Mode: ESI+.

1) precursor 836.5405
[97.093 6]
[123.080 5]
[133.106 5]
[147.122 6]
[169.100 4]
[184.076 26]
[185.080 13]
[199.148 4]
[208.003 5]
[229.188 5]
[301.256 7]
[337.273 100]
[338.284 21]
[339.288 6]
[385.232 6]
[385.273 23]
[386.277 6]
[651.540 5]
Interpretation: A weak lead: PS 40:6, C46H78NO10P, [M+H]+. This scan alone may not settle the call. (p = 0.63). Retention 9.1 min.
Fragment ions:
  123.080 C8H11O+
  169.100 C13H13+
  184.076 C12H10NO+
  185.080 C9H13O4+
  199.148 C15H19+
  337.273 C21H37O3+
  338.284 C24H36N+
  385.232 C17H38O7P+
  385.273 C25H37O3+

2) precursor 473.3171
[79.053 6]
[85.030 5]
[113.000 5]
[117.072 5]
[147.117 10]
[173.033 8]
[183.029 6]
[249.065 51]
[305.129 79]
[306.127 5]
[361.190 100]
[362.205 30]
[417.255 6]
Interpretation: Likely formula C29H45O3P ([M+H]+, ion C29H46O3P+). Likely class: Benzene and substituted derivatives. (p = 0.89). Retention 9.5 min.
Chance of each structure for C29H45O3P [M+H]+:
  CC(C)(C)c1ccc(OP(C)(=O)Oc2ccc(C(C)(C)C)cc2C(C)(C)C)c(C(C)(C)C)c1: 25%
  bis(2,4-ditert-butylphenyl) methyl phosphite, COP(Oc1ccc(C(C)(C)C)cc1C(C)(C)C)Oc1ccc(C(C)(C)C)cc1C(C)(C)C: 14%
  Cc1cc(C(C)(C)C)c(OP(O)Oc2ccc(C(C)(C)C)cc2C(C)(C)C)c(C(C)(C)C)c1: 11%
  other: 50%
Fragment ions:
  79.053 C6H7+
  249.065 C13H14O3P+
  305.129 C17H22O3P+
  361.190 C21H30O3P+
  417.255 C25H38O3P+ (C4H8 lost)

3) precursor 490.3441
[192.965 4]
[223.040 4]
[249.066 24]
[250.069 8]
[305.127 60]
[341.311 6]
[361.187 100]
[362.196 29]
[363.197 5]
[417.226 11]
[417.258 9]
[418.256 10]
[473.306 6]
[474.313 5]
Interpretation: Composition C29H49NO3P+; not identified further. Another ion of the same compound would help confirm this. Much of the strong signal is not assigned to this ion. Retention 9.5 min.

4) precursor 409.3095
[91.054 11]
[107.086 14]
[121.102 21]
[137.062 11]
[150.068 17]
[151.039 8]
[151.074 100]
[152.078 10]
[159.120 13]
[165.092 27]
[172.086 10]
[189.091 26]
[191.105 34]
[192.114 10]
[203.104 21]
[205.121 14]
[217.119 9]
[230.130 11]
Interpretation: Best ion formula, uncertain: C28H41O2+. Likely class: Prenol lipids. (p = 0.79). Retention 9.6 min.
Chance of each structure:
  13'-Hydroxy-gamma-tocotrienol, CC(=CCCC(C)=CCCC(C)=CCCC1(C)CCc2cc(O)c(C)c(C)c2O1)CO as [M+H-H2O]+: 16%
  CC(C)=CCCC(C)=CCCC(C)=CCCC1(C)C=Cc2cc(O)c(C)c(C)c2O1 as [M+H]+: 14%
  CC(C)=CCCC(C)=CCCC(C)=CCCC(C)=CCC1=CC(=O)C(C)=C(C)C1=O as [M+H]+: 12%
  other: 58%
Fragment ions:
  91.054 C7H7+
  107.086 C8H11+
  121.102 C9H13+
  151.074 C9H11O2+
  189.091 C12H13O2+
  191.105 C12H15O2+
  205.121 C13H17O2+
  230.130 C15H18O2+•

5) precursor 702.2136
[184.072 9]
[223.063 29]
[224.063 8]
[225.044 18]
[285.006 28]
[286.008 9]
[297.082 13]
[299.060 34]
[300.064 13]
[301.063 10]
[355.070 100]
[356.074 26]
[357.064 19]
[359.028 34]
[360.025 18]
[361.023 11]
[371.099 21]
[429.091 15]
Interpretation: Reads as siloxane background ion. (p = 0.95). Retention 9.7 min.

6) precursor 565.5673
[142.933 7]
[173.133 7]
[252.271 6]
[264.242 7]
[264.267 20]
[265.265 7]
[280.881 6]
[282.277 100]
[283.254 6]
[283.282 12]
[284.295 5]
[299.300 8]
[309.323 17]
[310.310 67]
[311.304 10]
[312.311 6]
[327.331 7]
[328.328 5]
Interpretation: [M+H]+ of C36H72N2O2; a weak lead is N-[2-(hexadecanoylamino)ethyl]octadecanamide, CCCCCCCCCCCCCCCCCC(=O)NCCNC(=O)CCCCCCCCCCCCCCC or something close to it. (p = 0.70). Retention 9.8 min.
Chance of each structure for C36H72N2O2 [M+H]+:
  N-[2-(hexadecanoylamino)ethyl]octadecanamide, CCCCCCCCCCCCCCCCCC(=O)NCCNC(=O)CCCCCCCCCCCCCCC: 70%
  other: 30%
Fragment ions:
  264.267 C18H34N+
  282.277 C18H36NO+
  284.295 C18H38NO+
  309.323 C20H41N2+
  310.310 C20H40NO+
  311.304 C19H39N2O+

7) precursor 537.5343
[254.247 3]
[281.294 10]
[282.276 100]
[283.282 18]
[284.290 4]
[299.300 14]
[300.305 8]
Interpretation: [M+H]+ of C34H68N2O2; a weak lead is N-[2-(hexadecanoylamino)ethyl]hexadecanamide, CCCCCCCCCCCCCCCC(=O)NCCNC(=O)CCCCCCCCCCCCCCC or something close to it. Likely class: Fatty Acyls. (p = 0.68). Retention 10.2 min.
Chance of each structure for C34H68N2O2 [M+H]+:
  N-[2-(hexadecanoylamino)ethyl]hexadecanamide, CCCCCCCCCCCCCCCC(=O)NCCNC(=O)CCCCCCCCCCCCCCC: 68%
  other: 32%
Fragment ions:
  281.294 C18H37N2+
  282.276 C18H36NO+

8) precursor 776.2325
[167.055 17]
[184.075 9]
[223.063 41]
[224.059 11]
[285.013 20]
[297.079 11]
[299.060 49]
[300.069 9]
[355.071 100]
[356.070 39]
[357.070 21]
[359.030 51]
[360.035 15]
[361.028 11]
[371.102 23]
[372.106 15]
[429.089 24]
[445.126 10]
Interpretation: Reads as siloxane background ion. (p = 0.95). Retention 10.2 min.

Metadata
Organism or sample type: Mus musculus
MS platform: maXis
Sample: treatment: gavage of Glycocholic acid; extract: methanol-water (7:3); background: antibiotic treated (ampicillin, vancomycin, neomycin, metronidazole); material: jejunum; method: C18 reverse phase, ESI positive, maXis Impact HD; health: healthy
Data set: Antibiotic Mice All Tissue
